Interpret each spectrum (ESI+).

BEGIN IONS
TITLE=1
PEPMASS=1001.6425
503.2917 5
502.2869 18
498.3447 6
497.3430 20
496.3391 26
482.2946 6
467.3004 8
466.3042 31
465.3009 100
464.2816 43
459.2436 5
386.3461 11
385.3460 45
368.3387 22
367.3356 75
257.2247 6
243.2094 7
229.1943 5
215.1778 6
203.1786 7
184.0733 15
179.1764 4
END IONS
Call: Best ion formula, uncertain: C54H97O12S2+. Confidence 0.77. Retention time: 359 s.
Ranked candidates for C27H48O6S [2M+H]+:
- CC(C)C(CCC(C)C1CCC2C3C(O)CC4CC(O)CCC4(C)C3CCC12C)OS(=O)(=O)O, p=0.10
- CC(CCCC(C)C1CCC2C3C(O)CC4CC(O)CCC4(C)C3CCC12C)COS(=O)(=O)O (in silico), p=0.07
- not listed, p=0.83
Peak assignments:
- 257.2247: C19H29+
- 243.2094: C18H27+
- 229.1943: C17H25+
- 215.1778: C16H23+
- 203.1786: C15H23+

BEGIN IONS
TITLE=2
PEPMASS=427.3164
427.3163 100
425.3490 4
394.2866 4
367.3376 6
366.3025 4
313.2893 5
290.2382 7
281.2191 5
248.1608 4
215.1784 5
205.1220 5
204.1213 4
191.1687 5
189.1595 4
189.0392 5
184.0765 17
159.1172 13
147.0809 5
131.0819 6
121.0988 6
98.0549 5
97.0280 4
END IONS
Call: Fragments with one fitting formula: 159.1172 C12H15+. Retention time: 395 s.

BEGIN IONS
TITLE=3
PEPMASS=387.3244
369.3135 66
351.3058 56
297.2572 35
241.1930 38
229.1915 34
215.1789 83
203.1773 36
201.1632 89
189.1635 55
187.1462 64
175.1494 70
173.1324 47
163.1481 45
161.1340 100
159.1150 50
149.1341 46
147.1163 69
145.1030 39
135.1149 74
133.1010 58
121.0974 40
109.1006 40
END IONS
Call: Composition C26H43O2+; not identified further. This scan alone may not settle the call. Confidence 0.96. Retention time: 399 s.
Ranked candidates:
- CC(O)C(O)CCC(C)C1CCC2C3C(O)CC4CC(O)CCC4(C)C3CCC12C as [M+H-2H2O]+ (in silico), p=0.05
- CC(=O)C(C)CC(C)C1CCC2C3C(O)CC4CC(O)CCC4(C)C3CCC12C as [M+H-H2O]+, p=0.04
- CC(CCC(O)CCO)C1CCC2C3C(O)CC4CC(O)CCC4(C)C3CCC12C as [M+H-2H2O]+ (in silico), p=0.04
- not listed, p=0.87
Peak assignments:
- 369.3135: C26H41O+ (loss of H2O)
- 351.3058: C26H39+ (loss of 2 H2O)
- 297.2572: C22H33+ (loss of C4H10O2)
- 241.1930: C18H25+ (loss of C8H18O2)
- 215.1789: C16H23+ (loss of C10H20O2)
- 203.1773: C15H23+ (loss of C11H20O2)
- 201.1632: C15H21+ (loss of C11H22O2)
- 189.1635: C14H21+ (loss of C12H22O2)
- 187.1462: C14H19+
- 173.1324: C13H17+
- 163.1481: C12H19+
- 159.1150: C12H15+
- 147.1163: C11H15+
- 133.1010: C10H13+
- 109.1006: C8H13+

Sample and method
Source given for the study: animalia
Acquired on: maXis
Preparation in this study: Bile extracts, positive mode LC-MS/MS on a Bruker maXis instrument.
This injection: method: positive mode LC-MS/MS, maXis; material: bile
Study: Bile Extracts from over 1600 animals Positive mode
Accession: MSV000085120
